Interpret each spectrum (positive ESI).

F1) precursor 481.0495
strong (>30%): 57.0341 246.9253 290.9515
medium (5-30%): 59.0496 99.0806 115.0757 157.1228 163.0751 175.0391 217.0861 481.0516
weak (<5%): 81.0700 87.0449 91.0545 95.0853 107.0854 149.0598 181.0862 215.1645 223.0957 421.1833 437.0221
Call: Low-mass fragments fit 157.1228 C9H17O2+, 115.0757 C6H11O2+, 99.0806 C6H11O+, 59.0496 C3H7O+, 57.0341 C3H5O+. Formula candidates: C12H20N4NaO11P2+, score 0.32. tR 293 s.

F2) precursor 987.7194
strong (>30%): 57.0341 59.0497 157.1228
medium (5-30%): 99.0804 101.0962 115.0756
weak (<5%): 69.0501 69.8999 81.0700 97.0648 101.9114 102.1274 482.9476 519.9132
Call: Low-mass fragments fit 157.1228 C9H17O2+, 115.0756 C6H11O2+, 101.0962 C6H13O+, 99.0804 C6H11O+, 59.0497 C3H7O+, 57.0341 C3H5O+. tR 400 s.

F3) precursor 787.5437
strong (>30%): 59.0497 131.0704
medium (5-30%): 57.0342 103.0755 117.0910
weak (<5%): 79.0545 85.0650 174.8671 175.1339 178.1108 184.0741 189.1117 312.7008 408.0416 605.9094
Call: Low-mass fragments fit 131.0704 C6H11O3+, 117.0910 C6H13O2+, 103.0755 C5H11O2+, 59.0497 C3H7O+. tR 309 s.

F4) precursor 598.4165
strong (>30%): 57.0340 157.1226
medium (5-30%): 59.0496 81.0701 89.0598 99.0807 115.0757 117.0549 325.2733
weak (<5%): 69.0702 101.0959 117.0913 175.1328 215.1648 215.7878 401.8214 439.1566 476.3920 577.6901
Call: C29H60NO11+; most likely C29H56O11 as [M+NH4]+. No structure assigned. tR 306 s.
Assigned peaks: 57.0340: C3H5O+; 59.0496: C3H7O+; 81.0701: C6H9+; 89.0598: C4H9O2+; 99.0807: C6H11O+; 115.0757: C6H11O2+; 117.0549: C5H9O3+; 117.0913: C6H13O2+; 157.1226: C9H17O2+; 325.2733: C20H37O3+

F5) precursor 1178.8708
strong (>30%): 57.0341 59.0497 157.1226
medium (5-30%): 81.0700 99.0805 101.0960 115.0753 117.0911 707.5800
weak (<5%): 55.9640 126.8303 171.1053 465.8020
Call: Low-mass fragments fit 157.1226 C9H17O2+, 117.0911 C6H13O2+, 115.0753 C6H11O2+, 101.0960 C6H13O+, 99.0805 C6H11O+, 81.0700 C6H9+, 59.0497 C3H7O+, 57.0341 C3H5O+. tR 425 s.

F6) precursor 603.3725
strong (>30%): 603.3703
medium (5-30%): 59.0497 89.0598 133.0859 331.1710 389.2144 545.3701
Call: C29H56NaO11+; most likely C29H56O11 as [M+Na]+. No structure assigned. This ion alone may not settle the call. tR 306 s.
Assigned peaks: 59.0497: C3H7O+; 89.0598: C4H9O2+; 133.0859: C6H13O3+; 389.2144: C17H34NaO8+; 545.3701: C29H53O9+ loss of H3NaO2; 603.3703: C29H56NaO11+ (precursor)

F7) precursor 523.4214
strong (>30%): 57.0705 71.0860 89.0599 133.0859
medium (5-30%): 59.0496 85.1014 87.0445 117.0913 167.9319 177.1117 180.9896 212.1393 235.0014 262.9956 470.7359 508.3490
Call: Tentative composition C28H59O8+. tR 387 s.
Candidates for C28H58O8 [M+H]+, with the chance of each: CCCCCCCCCCCCCCOCCOCCOCCOCCOCCOCCOCCO: 0.46; other: 0.54
Assigned peaks: 57.0705: C4H9+; 59.0496: C3H7O+; 71.0860: C5H11+; 85.1014: C6H13+; 87.0445: C4H7O2+; 117.0913: C6H13O2+

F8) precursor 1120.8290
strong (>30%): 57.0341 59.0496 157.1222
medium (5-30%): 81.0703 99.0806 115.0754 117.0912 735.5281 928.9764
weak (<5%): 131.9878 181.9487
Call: Low-mass fragments fit 157.1222 C9H17O2+, 117.0912 C6H13O2+, 115.0754 C6H11O2+, 99.0806 C6H11O+, 81.0703 C6H9+, 59.0496 C3H7O+, 57.0341 C3H5O+. tR 418 s.

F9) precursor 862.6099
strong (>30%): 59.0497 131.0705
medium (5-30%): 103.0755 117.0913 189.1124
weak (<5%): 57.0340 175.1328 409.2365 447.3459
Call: Low-mass fragments fit 131.0705 C6H11O3+, 117.0913 C6H13O2+, 103.0755 C5H11O2+, 59.0497 C3H7O+. tR 320 s.

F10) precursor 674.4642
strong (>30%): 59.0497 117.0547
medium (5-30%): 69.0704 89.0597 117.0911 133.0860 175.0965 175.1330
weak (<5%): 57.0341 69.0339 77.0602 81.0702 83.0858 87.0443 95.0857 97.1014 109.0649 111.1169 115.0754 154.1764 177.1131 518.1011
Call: Tentatively CC(C)(C)c1cc(CCC(=O)OCC(CO)(CO)COC(=O)CCc2cc(C(C)(C)C)c(O)c(C(C)(C)C)c2)cc(C(C)(C)C)c1O (C39H60O8, [M+NH4]+). The call may need more than this one scan. tR 274 s.
Candidates for C39H60O8 [M+NH4]+, with the chance of each: CC(C)(C)c1cc(CCC(=O)OCC(CO)(CO)COC(=O)CCc2cc(C(C)(C)C)c(O)c(C(C)(C)C)c2)cc(C(C)(C)C)c1O: 0.50; other: 0.50
Assigned peaks: 59.0497: C3H7O+; 69.0704: C5H9+; 77.0602: C3H9O2+; 83.0858: C6H11+; 111.1169: C8H15+; 117.0547: C5H9O3+; 117.0911: C6H13O2+; 175.0965: C8H15O4+; 175.1330: C9H19O3+

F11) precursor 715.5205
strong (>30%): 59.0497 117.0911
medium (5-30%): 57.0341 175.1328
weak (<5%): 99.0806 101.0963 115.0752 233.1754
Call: Tentatively PPG (12), CC(O)COC(C)COC(C)COC(C)COC(C)COC(C)COC(C)COC(C)COC(C)COC(C)COC(C)COC(C)CO (C36H74O13, [M+H]+). Likely class: Organooxygen compounds. tR 388 s.
Candidates for C36H74O13 [M+H]+, with the chance of each: PPG (12), CC(O)COC(C)COC(C)COC(C)COC(C)COC(C)COC(C)COC(C)COC(C)COC(C)COC(C)COC(C)CO: 0.70; other: 0.30
Assigned peaks: 57.0341: C3H5O+; 59.0497: C3H7O+; 117.0911: C6H13O2+; 175.1328: C9H19O3+

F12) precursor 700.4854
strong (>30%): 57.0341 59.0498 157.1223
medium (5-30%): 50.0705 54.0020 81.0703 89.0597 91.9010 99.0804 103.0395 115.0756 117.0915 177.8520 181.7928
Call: Formula candidates: C34H70NO13+, score 0.60. If right, neutral C34H66O13, [M+NH4]+. Under C34H70NO13+: fragments: 157.1223 C9H17O2+, 117.0915 C6H13O2+, 115.0756 C6H11O2+, 103.0395 C4H7O3+, 99.0804 C6H11O+, 89.0597 C4H9O2+, 81.0703 C6H9+, 59.0498 C3H7O+, 57.0341 C3H5O+. tR 316 s.

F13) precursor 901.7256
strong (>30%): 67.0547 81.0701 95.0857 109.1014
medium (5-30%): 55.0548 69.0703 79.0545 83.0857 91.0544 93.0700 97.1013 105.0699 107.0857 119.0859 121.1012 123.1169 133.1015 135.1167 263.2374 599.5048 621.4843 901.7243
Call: Tentative composition C57H98NaO6+. tR 559 s.
Assigned peaks: 55.0548: C4H7+; 67.0547: C5H7+; 69.0703: C5H9+; 79.0545: C6H7+; 81.0701: C6H9+; 83.0857: C6H11+; 91.0544: C7H7+; 93.0700: C7H9+; 95.0857: C7H11+; 97.1013: C7H13+; 105.0699: C8H9+; 107.0857: C8H11+; 109.1014: C8H13+; 119.0859: C9H11+; 121.1012: C9H13+; 123.1169: C9H15+; 133.1015: C10H13+; 135.1167: C10H15+; 263.2374: C18H31O+; 599.5048: C39H67O4+; 621.4843: C39H66NaO4+; 901.7243: C57H98NaO6+ (precursor)

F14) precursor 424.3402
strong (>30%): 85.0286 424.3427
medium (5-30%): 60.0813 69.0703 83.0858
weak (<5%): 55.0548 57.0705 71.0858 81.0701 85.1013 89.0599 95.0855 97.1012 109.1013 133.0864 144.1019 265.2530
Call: Low-mass fragments fit 85.0286 C4H5O2+, 83.0858 C6H11+, 69.0703 C5H9+, 60.0813 C3H10N+. Often a marker: 85.0286 (the acylcarnitine marker); isomers are possible. tR 327 s.

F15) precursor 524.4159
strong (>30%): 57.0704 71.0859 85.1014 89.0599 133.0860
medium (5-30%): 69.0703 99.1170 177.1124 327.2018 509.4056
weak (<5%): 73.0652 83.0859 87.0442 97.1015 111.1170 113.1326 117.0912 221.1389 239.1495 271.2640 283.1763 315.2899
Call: C27H58NO8+; most likely C27H54O8 as [M+NH4]+. No structure assigned. tR 345 s.
Assigned peaks: 57.0704: C4H9+; 69.0703: C5H9+; 71.0859: C5H11+; 85.1014: C6H13+; 99.1170: C7H15+; 111.1170: C8H15+; 113.1326: C8H17+; 327.2018: C14H31O8+ loss of C13H27N

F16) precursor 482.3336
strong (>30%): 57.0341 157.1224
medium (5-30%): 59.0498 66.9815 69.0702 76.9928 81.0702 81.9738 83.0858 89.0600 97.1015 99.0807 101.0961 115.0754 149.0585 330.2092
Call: Low-mass fragments fit 157.1224 C9H17O2+, 115.0754 C6H11O2+, 101.0961 C6H13O+, 99.0807 C6H11O+, 97.1015 C7H13+, 89.0600 C4H9O2+, 83.0858 C6H11+, 81.0702 C6H9+, 69.0702 C5H9+, 57.0341 C3H5O+. Formula candidates: C23H48NO9+, score 0.39. tR 276 s.

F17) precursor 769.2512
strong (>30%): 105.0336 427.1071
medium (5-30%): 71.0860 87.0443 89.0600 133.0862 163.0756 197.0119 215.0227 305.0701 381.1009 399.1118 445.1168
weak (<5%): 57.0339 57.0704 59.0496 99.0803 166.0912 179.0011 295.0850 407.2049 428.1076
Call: Low-mass fragments fit 133.0862 C6H13O3+, 89.0600 C4H9O2+, 87.0443 C4H7O2+, 71.0860 C5H11+. Often a marker: 89.0600 (polyethylene glycol unit); isomers are possible. tR 326 s.

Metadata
Organism or sample type: Homo sapiens
Instrument: Q Exactive
Treatment: bacteriophage therapy with antibiotics
Material: feces swab
Extract: ethanol-water (9:1)
Clinical group: Staphylococcus aureus device infection
Method: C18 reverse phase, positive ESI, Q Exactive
Time: day 17
Project: Bacteriophage
Accession: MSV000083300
